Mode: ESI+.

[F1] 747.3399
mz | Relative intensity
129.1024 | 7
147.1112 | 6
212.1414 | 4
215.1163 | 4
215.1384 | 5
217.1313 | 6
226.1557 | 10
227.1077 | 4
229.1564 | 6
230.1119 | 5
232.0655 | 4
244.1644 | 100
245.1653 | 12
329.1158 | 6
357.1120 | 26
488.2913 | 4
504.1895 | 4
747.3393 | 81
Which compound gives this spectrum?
By mass alone: 147.1112 C6H15N2O2+, 129.1024 C6H13N2O+. Eluted at 4.5 min.

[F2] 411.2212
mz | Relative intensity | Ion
84.0473 | 13 | 
127.0890 | 21 | 
155.0813 | 22 | C7H11N2O2+
167.0802 | 22 | C8H11N2O2+
169.1332 | 100 | C9H17N2O+
170.1337 | 14 | 
195.0725 | 26 | 
197.1251 | 46 | 
198.1371 | 10 | 
213.0917 | 11 | C14H13O2+ loss of C9H15FN4
215.1392 | 51 | 
226.1148 | 9 | 
241.0723 | 14 | C12H9N4O2+ loss of C11H19F
272.1585 | 21 | 
292.1299 | 9 | 
310.1427 | 12 | 
338.1272 | 24 | C19H17FN3O2+ from *CCN1CCc2[nH]c(C=C3C(=O)Nc4ccc(F)cc43)c(C)c2C1=O
367.2365 | 34 | 
Identity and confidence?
[M+H]+ of C23H27FN4O2, probably Famitinib, CCN(CC)CCN1CCc2[nH]c(C=C3C(=O)Nc4ccc(F)cc43)c(C)c2C1=O. This scan alone may not settle the call. Eluted at 4.5 min.
Ranked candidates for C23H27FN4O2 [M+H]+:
- Famitinib, CCN(CC)CCN1CCc2[nH]c(C=C3C(=O)Nc4ccc(F)cc43)c(C)c2C1=O 0.76
- none of these 0.24

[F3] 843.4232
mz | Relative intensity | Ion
215.1419 | 1 | C15H19O+
229.1541 | 1 | 
344.1896 | 1 | 
385.2548 | 1 | 
397.2034 | 1 | 
438.2163 | 1 | 
447.2130 | 1 | 
504.3007 | 1 | 
603.3498 | 4 | 
604.3640 | 1 | 
605.3774 | 1 | 
647.3085 | 1 | 
744.2889 | 1 | 
744.3638 | 6 | 
745.3673 | 2 | 
843.4215 | 100 | C38H60N8NaO12+ precursor
Identity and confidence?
Ion C38H60N8NaO12+, likely [M+Na]+ of C38H60N8O12; structure open. Another ion of the same compound would help confirm this. Eluted at 4.5 min.

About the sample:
Organism or sample type: Staphylococcus aureus
MS platform: impact
Study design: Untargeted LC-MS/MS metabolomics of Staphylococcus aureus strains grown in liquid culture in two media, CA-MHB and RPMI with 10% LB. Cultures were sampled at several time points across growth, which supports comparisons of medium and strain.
Sample metadata: strain: D712; time: 3.00 h; medium: RPMI + 10% LB; method: positive polarity, MS2
Dataset: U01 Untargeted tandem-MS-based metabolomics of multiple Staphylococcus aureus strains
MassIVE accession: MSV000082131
